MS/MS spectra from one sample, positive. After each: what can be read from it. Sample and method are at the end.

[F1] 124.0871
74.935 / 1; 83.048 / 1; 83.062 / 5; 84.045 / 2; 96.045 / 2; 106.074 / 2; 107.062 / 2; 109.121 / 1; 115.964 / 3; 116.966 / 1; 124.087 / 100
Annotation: The ion is C6H10N3+. It comes off at 7.8 min.

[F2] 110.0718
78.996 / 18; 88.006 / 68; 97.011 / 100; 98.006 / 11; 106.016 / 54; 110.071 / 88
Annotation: Ion C5H8N3+, likely [M+H]+ of C5H7N3; structure open. Much of the strong signal is not assigned to this ion. It comes off at 9.1 min.

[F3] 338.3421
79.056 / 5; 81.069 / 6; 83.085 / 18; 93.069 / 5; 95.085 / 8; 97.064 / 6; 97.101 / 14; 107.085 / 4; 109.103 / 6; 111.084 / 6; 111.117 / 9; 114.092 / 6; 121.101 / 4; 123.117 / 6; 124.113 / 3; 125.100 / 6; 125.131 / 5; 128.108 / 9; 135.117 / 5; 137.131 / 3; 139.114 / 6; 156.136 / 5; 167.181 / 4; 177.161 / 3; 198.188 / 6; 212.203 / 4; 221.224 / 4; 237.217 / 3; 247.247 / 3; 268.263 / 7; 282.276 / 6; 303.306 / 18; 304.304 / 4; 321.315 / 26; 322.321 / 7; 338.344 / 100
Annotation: Ion C22H44NO+, likely [M+H]+ of C22H43NO; structure open. It comes off at 7.7 min.
Peaks: 81.069 C6H9+ | 83.085 C6H11+ | 93.069 C7H9+ | 95.085 C7H11+ | 97.064 C6H9O+ | 97.101 C7H13+ | 107.085 C8H11+ | 111.117 C8H15+ | 114.092 C6H12NO+ | 121.101 C9H13+ | 123.117 C9H15+ | 125.131 C9H17+ | 135.117 C10H15+ | 268.263 C17H34NO+ loss of C5H10 | 303.306 C22H39+ loss of H2O + NH3 | 321.315 C22H41O+ loss of NH3 | 338.344 C22H44NO+ precursor

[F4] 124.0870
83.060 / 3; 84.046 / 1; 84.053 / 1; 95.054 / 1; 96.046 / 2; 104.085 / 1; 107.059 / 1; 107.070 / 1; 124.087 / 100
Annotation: The ion is C6H10N3+. It comes off at 8.5 min.

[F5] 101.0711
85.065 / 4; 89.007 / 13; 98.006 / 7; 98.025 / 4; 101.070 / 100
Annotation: Ion C4H9N2O+, likely [M+H]+ of C4H8N2O; structure open. It comes off at 9.1 min.

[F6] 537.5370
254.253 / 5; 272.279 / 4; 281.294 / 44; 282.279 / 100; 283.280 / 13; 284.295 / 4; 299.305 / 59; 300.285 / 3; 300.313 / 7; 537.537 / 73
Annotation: [M+H]+ of C34H68N2O2; a weak lead is N-[2-(hexadecanoylamino)ethyl]hexadecanamide, CCCCCCCCCCCCCCCC(=O)NCCNC(=O)CCCCCCCCCCCCCCC or something close to it. Likely class: Fatty Acyls. It comes off at 7.5 min.
Peaks: 281.294 C18H37N2+ | 282.279 C18H36NO+ | 284.295 C18H38NO+ | 299.305 C18H39N2O+ | 537.537 C34H69N2O2+ precursor
Structure candidates for C34H68N2O2 [M+H]+, most likely first: N-[2-(hexadecanoylamino)ethyl]hexadecanamide, CCCCCCCCCCCCCCCC(=O)NCCNC(=O)CCCCCCCCCCCCCCC, p=65% | not listed, p=35%

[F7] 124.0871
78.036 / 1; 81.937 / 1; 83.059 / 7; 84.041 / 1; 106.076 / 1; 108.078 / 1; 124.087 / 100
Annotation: The ion is C6H10N3+. This scan alone may not settle the call. It comes off at 9.1 min.
Peaks: 83.059 C4H7N2+ loss of C2H3N | 124.087 C6H10N3+ precursor

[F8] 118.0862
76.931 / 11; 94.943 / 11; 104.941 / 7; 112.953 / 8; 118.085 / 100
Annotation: Tentative composition C5H12NO2+. This scan alone may not settle the call. It comes off at 8.6 min.

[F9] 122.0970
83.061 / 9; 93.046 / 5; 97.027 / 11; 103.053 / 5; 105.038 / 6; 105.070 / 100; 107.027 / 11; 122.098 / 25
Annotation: The ion is C8H12N+. This scan alone may not settle the call. It comes off at 6.2 min.
Peaks: 105.070 C8H9+ loss of NH3

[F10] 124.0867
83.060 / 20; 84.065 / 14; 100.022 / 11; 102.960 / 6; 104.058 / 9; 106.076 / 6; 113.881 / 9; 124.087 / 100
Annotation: The ion is C6H10N3+. It comes off at 5.9 min.

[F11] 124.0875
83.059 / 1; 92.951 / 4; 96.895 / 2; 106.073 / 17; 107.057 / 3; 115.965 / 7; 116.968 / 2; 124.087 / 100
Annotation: The ion is C6H10N3+. This scan alone may not settle the call. It comes off at 7.3 min.

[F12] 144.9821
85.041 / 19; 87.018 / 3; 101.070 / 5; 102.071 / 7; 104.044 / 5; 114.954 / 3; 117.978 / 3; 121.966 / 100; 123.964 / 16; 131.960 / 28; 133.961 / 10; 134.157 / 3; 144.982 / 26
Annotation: Likely inorganic or metal-containing ion. It comes off at 8.9 min.

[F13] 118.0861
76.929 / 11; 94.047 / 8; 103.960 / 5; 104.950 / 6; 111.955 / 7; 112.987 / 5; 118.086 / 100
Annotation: Tentative composition C5H12NO2+. It comes off at 5.8 min.

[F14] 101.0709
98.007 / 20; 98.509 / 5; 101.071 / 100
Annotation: The ion is C4H9N2O+. This scan alone may not settle the call. It comes off at 8.8 min.

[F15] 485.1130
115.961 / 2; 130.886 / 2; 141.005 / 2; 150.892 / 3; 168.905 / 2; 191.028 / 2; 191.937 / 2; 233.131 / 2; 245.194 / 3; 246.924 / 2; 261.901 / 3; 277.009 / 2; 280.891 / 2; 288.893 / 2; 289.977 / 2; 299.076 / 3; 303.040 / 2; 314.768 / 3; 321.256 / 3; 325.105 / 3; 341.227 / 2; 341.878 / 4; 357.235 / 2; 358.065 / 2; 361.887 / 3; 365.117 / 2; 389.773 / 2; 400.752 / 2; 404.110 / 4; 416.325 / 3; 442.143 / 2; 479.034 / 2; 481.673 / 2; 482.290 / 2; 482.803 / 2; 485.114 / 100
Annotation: Tentative composition C23H21F3N2NaO3S+. This ion alone may not settle the call. It comes off at 5.9 min.

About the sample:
Study organism: Homo sapiens
Mass spectrometer: maXis
Run details: medium: tryptic soy broth; strain: Enterococcus faecium 513; extract: SPE, 100% methanol elution; material: culture supernatant; method: C18 reverse phase, positive ESI, maXis Impact HD; setting: anaerobic
Data set: HMP cultures full set
